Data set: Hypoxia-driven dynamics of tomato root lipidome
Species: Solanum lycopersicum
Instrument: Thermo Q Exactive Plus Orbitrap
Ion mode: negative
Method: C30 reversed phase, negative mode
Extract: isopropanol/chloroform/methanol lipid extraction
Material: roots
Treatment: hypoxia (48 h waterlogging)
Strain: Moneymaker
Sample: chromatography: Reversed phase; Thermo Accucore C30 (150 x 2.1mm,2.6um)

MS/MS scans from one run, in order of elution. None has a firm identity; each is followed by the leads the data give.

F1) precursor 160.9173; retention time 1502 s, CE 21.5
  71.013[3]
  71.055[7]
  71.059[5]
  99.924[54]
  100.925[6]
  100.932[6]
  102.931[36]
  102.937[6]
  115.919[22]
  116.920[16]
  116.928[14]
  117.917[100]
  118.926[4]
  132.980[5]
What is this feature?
Likely inorganic or metal-containing ion. Confidence 0.80. The spectrum may be mixed.

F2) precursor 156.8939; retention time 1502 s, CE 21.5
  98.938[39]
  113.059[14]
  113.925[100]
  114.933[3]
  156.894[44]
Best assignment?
Likely inorganic or metal-containing ion. Confidence 0.80. The spectrum may be mixed.

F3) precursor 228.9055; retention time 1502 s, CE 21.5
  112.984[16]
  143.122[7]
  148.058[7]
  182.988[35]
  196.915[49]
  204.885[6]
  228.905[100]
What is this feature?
Likely inorganic or metal-containing ion. Confidence 0.80. The spectrum may be mixed.

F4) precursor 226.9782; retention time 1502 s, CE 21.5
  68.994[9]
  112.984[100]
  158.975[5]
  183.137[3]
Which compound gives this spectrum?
Likely inorganic or metal-containing ion. A better scan would help confirm this. Confidence 0.78.

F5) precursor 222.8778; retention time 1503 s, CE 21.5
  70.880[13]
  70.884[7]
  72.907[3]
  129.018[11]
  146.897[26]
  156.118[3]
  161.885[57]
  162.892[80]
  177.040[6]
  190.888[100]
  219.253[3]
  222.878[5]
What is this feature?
Likely inorganic or metal-containing ion. Confidence 0.80.

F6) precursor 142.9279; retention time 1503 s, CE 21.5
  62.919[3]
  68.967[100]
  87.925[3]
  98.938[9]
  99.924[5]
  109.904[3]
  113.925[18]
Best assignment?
Likely inorganic or metal-containing ion. Confidence 0.80. The spectrum may be mixed.

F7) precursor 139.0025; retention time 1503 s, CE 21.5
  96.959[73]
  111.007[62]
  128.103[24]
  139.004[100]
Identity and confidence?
Likely inorganic or metal-containing ion. A better scan would help confirm this. Confidence 0.78. The spectrum may be mixed.

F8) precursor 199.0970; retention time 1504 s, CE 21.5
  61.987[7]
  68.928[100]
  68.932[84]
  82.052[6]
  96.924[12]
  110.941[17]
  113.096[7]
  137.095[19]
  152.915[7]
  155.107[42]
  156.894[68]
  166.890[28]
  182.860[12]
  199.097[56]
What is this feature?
Ion formula probably C10H15O4-. Some main peaks are unassigned, so the spectrum may be mixed. The spectrum may be mixed.

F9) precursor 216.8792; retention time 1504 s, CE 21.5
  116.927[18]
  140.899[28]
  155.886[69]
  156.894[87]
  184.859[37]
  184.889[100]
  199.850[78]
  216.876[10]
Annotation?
Likely inorganic or metal-containing ion. Confidence 0.80. The spectrum may be mixed.

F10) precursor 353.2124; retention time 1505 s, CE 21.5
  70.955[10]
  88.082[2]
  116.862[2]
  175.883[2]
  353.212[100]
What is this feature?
Ion formula probably C23H29O3-. A better scan would help confirm this.

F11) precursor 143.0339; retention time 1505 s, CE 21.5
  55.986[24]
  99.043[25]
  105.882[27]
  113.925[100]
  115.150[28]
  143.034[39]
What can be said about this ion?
Likely inorganic or metal-containing ion. A better scan would help confirm this. Confidence 0.78. The spectrum may be mixed.

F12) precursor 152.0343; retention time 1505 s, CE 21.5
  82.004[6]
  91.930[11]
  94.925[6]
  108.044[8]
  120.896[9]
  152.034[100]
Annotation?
Likely inorganic or metal-containing ion. A better scan would help confirm this. Confidence 0.78.

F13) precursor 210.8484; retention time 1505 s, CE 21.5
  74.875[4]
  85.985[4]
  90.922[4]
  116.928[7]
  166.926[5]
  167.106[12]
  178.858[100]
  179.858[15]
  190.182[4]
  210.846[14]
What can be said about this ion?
Likely inorganic or metal-containing ion. Confidence 0.80.

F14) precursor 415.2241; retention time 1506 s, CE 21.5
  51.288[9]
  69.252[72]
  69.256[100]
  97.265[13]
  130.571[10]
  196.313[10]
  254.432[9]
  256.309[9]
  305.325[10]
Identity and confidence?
Ion formula probably C23H31N2O5-. Another ion of the same compound would help confirm this. Some main peaks are unassigned, so the spectrum may be mixed.

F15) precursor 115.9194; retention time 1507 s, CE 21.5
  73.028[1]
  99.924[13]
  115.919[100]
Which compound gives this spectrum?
Likely inorganic or metal-containing ion. A better scan would help confirm this. Confidence 0.78.

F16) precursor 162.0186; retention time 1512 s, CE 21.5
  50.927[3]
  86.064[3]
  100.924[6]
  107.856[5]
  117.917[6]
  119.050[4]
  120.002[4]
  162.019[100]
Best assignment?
Likely inorganic or metal-containing ion. Confidence 0.65.
